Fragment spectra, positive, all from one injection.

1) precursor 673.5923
strong (>30%): 81.071 [C6H9+] 95.086 [C7H11+] 109.102 [C8H13+] 147.117 [C11H15+] 161.133 [C12H17+] 369.352 [C27H45+]
medium (5-30%): 67.055 [C5H7+] 69.071 [C5H9+] 71.086 [C5H11+] 83.086 [C6H11+] 93.071 [C7H9+] 107.086 [C8H11+] 111.117 [C8H15+] 119.086 [C9H11+] 121.102 [C9H13+] 133.102 [C10H13+] 135.117 [C10H15+] 149.133 [C11H17+] 175.149 [C13H19+] 243.212 [C18H27+] 305.249 [C20H33O2+] 370.352
ID: Probably CE 20:4, C47H76O2, as [M+H]+. Estimated probability 0.82. It comes off at 15.3 min.

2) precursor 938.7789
strong (>30%): 67.055 [C5H7+] 69.071 [C5H9+] 81.071 [C6H9+] 83.086 [C6H11+] 95.086 [C7H11+] 109.102 [C8H13+] 577.520
medium (5-30%): 71.086 [C5H11+] 79.055 [C6H7+] 88.113 [C5H14N+] 91.055 [C7H7+] 93.071 [C7H9+] 97.102 [C7H13+] 102.128 [C6H16N+] 119.086 [C9H11+] 121.102 [C9H13+] 135.117 [C10H15+] 184.074 [C10H11NNaO+] 309.221 578.522 601.521 903.742
ID: Ion formula probably C57H105NNaO7+. Another ion of the same compound would help confirm this. Estimated probability 0.88. It comes off at 15.0 min.

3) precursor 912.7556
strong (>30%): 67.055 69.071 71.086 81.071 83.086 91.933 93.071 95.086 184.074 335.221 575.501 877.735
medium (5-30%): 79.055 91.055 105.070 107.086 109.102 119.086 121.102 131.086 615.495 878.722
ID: Fragments with one fitting formula: 131.086 C10H11+, 121.102 C9H13+, 109.102 C8H13+, 107.086 C8H11+, 105.070 C8H9+, 95.086 C7H11+, 93.071 C7H9+, 91.055 C7H7+, 83.086 C6H11+, 81.071 C6H9+, 79.055 C6H7+, 71.086 C5H11+, 69.071 C5H9+, 67.055 C5H7+. Often a marker: 91.055 (benzyl or tropylium); isomers are possible. No formula scored well. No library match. It comes off at 14.7 min.

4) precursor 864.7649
strong (>30%): 67.055 [C5H7+] 69.071 [C5H9+] 71.086 [C5H11+] 79.055 [C6H7+] 81.071 [C6H9+] 83.086 [C6H11+] 93.070 [C7H9+] 95.086 [C7H11+] 102.128 107.086 [C8H11+] 109.102 [C8H13+] 121.102 [C9H13+] 159.117 [C12H15+] 261.221 [C18H29O+] 367.336 [C27H43+] 399.362 [C28H47O+] 400.366 551.506 [C35H67O4+] 573.489
medium (5-30%): 85.102 [C6H13+] 91.055 [C7H7+] 105.070 [C8H9+]
ID: Ion formula probably C53H102NO7+. Estimated probability 0.61. It comes off at 15.1 min.

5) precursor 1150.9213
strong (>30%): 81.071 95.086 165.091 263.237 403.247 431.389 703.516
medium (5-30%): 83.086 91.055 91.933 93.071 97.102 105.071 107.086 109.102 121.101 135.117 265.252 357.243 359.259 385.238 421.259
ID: Fragments with one fitting formula: 109.102 C8H13+, 107.086 C8H11+, 105.071 C8H9+, 97.102 C7H13+, 95.086 C7H11+, 93.071 C7H9+, 91.055 C7H7+, 83.086 C6H11+, 81.071 C6H9+. Often a marker: 91.055 (benzyl or tropylium); isomers are possible. No formula scored well. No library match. It comes off at 16.0 min.

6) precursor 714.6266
strong (>30%): 369.352 [C27H45+]
medium (5-30%): 69.071 [C5H9+] 71.086 [C5H11+] 81.071 [C6H9+] 83.086 [C6H11+] 93.071 [C7H9+] 95.086 [C7H11+] 97.102 [C7H13+] 105.071 [C8H9+] 107.086 [C8H11+] 109.102 [C8H13+] 119.086 [C9H11+] 121.102 [C9H13+] 123.117 [C9H15+] 133.101 [C10H13+] 135.117 [C10H15+] 147.117 [C11H15+] 149.133 [C11H17+] 161.133 [C12H17+] 175.148 [C13H19+] 189.164 [C14H21+] 370.356
ID: Probably CE 22:6, C49H76O2, as [M+NH4]+. Estimated probability 0.79. It comes off at 16.6 min.

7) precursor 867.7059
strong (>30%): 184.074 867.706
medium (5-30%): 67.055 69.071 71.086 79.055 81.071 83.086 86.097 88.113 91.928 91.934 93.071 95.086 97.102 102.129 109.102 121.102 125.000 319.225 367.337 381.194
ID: Fragments with one fitting formula: 121.102 C9H13+, 109.102 C8H13+, 102.129 C6H16N+, 97.102 C7H13+, 95.086 C7H11+, 93.071 C7H9+, 88.113 C5H14N+, 86.097 C5H12N+, 83.086 C6H11+, 81.071 C6H9+, 79.055 C6H7+, 71.086 C5H11+, 69.071 C5H9+, 67.055 C5H7+. No formula scored well. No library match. It comes off at 14.7 min.

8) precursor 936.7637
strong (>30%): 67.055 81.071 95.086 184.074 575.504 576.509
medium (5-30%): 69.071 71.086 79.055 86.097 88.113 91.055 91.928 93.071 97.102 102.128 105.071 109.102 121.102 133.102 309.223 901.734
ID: Neutral losses: H2O + NH3 to 901.734. Fragments with one fitting formula: 133.102 C10H13+, 121.102 C9H13+, 109.102 C8H13+, 105.071 C8H9+, 102.128 C6H16N+, 97.102 C7H13+, 95.086 C7H11+, 93.071 C7H9+, 91.055 C7H7+, 88.113 C5H14N+, 86.097 C5H12N+, 81.071 C6H9+, 79.055 C6H7+, 71.086 C5H11+, 69.071 C5H9+, 67.055 C5H7+. Often a marker: 91.055 (benzyl or tropylium); isomers are possible. No formula scored well. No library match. It comes off at 14.7 min.

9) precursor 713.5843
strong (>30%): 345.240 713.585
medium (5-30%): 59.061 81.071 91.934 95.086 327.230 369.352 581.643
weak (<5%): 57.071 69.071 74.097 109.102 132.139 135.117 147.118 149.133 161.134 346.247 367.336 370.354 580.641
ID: Fragments with one fitting formula: 161.134 C12H17+, 147.118 C11H15+, 135.117 C10H15+, 132.139 C7H18NO+, 109.102 C8H13+, 95.086 C7H11+, 81.071 C6H9+, 74.097 C4H12N+, 69.071 C5H9+, 59.061 C2H7N2+, 57.071 C4H9+. No formula scored well. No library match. It comes off at 15.3 min.

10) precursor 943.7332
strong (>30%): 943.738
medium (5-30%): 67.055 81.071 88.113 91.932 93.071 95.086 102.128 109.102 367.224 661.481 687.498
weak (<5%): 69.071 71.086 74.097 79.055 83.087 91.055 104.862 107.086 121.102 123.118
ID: Fragments with one fitting formula: 123.118 C9H15+, 121.102 C9H13+, 109.102 C8H13+, 107.086 C8H11+, 102.128 C6H16N+, 95.086 C7H11+, 93.071 C7H9+, 91.055 C7H7+, 88.113 C5H14N+, 83.087 C6H11+, 81.071 C6H9+, 79.055 C6H7+, 74.097 C4H12N+, 71.086 C5H11+, 69.071 C5H9+, 67.055 C5H7+. Often a marker: 91.055 (benzyl or tropylium); isomers are possible. No formula scored well. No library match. It comes off at 15.0 min.

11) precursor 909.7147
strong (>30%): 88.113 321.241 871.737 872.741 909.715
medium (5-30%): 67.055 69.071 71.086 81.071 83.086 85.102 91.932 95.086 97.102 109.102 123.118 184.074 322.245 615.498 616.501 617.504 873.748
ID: Fragments with one fitting formula: 123.118 C9H15+, 109.102 C8H13+, 97.102 C7H13+, 95.086 C7H11+, 88.113 C5H14N+, 85.102 C6H13+, 83.086 C6H11+, 81.071 C6H9+, 71.086 C5H11+, 69.071 C5H9+, 67.055 C5H7+. No formula scored well. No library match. It comes off at 15.5 min.

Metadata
Sample origin: Homo sapiens
Mass spectrometer: Q-Exactive
Preparation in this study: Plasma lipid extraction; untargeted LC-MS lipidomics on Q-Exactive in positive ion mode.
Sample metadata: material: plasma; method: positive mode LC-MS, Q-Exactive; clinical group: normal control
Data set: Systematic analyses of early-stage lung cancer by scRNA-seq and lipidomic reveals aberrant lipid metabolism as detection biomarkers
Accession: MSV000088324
